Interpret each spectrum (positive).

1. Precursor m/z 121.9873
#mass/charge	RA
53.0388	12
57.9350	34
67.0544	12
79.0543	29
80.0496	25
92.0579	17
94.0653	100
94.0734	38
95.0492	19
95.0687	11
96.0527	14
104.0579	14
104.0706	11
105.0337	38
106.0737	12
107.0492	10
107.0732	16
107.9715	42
No formula scored well. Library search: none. Observed at 9.2 min.

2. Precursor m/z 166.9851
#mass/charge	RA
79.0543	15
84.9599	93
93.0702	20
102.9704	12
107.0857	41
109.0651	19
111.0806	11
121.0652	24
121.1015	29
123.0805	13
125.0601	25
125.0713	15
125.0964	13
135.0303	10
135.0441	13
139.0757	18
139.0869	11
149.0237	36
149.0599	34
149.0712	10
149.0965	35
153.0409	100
No formula scored well. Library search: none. Observed at 9.2 min.

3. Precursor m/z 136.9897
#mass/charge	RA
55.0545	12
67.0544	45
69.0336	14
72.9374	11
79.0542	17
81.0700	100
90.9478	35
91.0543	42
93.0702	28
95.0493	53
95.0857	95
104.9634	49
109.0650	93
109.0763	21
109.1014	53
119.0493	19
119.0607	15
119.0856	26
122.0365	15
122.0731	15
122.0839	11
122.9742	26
Likely iron adduct ion: FeC2H9O3+. A better scan would help confirm this. Observed at 9.2 min.

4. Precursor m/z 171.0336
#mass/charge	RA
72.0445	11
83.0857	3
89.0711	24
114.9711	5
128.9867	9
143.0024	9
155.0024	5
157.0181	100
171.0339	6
Likely calcium adduct ion: CaC7H10NNa+. Observed at 9.2 min.

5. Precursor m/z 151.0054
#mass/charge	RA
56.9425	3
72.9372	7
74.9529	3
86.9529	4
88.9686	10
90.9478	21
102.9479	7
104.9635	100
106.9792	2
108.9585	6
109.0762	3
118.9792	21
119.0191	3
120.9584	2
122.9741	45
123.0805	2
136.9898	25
Likely inorganic or metal-containing ion. Observed at 9.2 min.

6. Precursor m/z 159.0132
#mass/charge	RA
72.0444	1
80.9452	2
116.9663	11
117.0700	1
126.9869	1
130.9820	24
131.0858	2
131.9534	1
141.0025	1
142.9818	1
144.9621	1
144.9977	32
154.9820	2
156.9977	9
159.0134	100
Precursor loses C2H4 to 130.9820, C3H6 to 116.9663. No formula scored well. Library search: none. Observed at 9.3 min.

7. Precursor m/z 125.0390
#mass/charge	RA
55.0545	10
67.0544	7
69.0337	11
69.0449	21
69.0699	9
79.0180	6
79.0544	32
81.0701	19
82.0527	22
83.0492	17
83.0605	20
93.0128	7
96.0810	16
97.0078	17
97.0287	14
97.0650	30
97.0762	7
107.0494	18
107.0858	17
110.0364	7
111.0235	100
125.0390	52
Precursor loses C2H4 to 97.0078. No formula scored well. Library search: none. Observed at 9.3 min.

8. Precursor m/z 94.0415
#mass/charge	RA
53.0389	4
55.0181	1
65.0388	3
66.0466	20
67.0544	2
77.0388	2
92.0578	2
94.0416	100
Precursor loses CO to 66.0466. Small ions: 77.0388 C6H5+, 65.0388 C5H5+, 53.0389 C4H5+. No formula scored well. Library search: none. Observed at 9.3 min.

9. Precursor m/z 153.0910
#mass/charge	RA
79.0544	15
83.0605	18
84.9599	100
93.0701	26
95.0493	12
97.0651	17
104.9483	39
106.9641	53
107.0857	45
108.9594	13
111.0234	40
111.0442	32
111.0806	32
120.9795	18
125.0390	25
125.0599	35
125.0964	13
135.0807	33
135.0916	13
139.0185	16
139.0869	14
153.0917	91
C9H13O2+; most likely C9H12O2 as [M+H]+. No structure assigned. Observed at 9.3 min.

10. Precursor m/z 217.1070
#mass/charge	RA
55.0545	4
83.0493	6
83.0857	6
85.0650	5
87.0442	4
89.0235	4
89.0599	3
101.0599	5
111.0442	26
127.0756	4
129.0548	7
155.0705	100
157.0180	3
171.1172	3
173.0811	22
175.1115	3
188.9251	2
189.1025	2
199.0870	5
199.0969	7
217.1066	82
Ranked ion formulas (unconfirmed): C10H17O5+ (score 0.85, explains 81%); C9H14N4NaO+ (score 0.15, explains 52%). Assuming C10H17O5+: peaks explained: 199.0969 C10H15O4+, 173.0811 C8H13O4+, 155.0705 C8H11O3+, 129.0548 C6H9O3+, 127.0756 C7H11O2+, 111.0442 C6H7O2+, 101.0599 C5H9O2+, 87.0442 C4H7O2+, 85.0650 C5H9O+, 83.0857 C6H11+, 83.0493 C5H7O+. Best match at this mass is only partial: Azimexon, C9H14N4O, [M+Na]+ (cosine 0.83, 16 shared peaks). Observed at 9.3 min.

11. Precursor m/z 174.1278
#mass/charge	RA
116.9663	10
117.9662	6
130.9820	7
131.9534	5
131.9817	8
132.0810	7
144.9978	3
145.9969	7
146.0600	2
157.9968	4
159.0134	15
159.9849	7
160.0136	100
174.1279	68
Best ion formula, uncertain: C12H16N+. Another ion of the same compound would help confirm this. Much of the strong signal is not assigned to this ion. Observed at 9.3 min.

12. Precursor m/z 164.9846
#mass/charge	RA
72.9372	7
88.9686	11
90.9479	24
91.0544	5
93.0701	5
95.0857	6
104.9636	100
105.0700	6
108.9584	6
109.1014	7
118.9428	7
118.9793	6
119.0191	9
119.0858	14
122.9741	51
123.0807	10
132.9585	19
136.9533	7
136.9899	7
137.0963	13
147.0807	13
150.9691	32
Likely iron adduct ion: FeC3H9O4+. Observed at 9.3 min.

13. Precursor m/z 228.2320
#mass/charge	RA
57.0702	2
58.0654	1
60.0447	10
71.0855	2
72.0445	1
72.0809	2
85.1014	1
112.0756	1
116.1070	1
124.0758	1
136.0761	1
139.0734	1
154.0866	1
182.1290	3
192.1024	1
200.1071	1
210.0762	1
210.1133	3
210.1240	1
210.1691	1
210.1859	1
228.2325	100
C14H30NO+; most likely C14H29NO as [M+H]+. No structure assigned. Observed at 9.3 min.
Peak formulas, by exact mass: m/z 228.2325 precursor | m/z 116.1070 C6H14NO+ | m/z 85.1014 C6H13+ | m/z 72.0809 C4H10N+ | m/z 72.0445 C3H6NO+ | m/z 71.0855 C5H11+ | m/z 60.0447 C2H6NO+ | m/z 58.0654 C3H8N+ | m/z 57.0702 C4H9+
Possible structures for C14H29NO [M+H]+ (probability): N-dodecylacetamide, CCCCCCCCCCCCNC(C)=O 0.49 | not listed 0.51

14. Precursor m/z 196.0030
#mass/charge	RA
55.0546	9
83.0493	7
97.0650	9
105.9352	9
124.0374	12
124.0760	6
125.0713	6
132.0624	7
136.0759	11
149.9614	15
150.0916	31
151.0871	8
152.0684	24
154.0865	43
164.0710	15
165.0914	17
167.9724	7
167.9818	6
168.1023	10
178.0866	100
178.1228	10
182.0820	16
Likely iron adduct ion: FeC4H12O5+. A better scan would help confirm this. Observed at 9.4 min.

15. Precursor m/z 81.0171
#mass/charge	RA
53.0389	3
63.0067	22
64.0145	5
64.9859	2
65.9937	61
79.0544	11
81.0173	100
Precursor loses H2O to 63.0067. No formula scored well. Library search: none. Observed at 9.4 min.

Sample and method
MS platform: Q Exactive HF
Study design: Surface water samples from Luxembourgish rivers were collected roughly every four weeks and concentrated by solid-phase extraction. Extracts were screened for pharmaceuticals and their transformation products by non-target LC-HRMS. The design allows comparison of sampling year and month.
Material: river surface water
Extract: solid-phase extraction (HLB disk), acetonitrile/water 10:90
Setting: river, Luxembourg monitoring
Method: LC-HRMS Q Exactive HF, positive mode
Data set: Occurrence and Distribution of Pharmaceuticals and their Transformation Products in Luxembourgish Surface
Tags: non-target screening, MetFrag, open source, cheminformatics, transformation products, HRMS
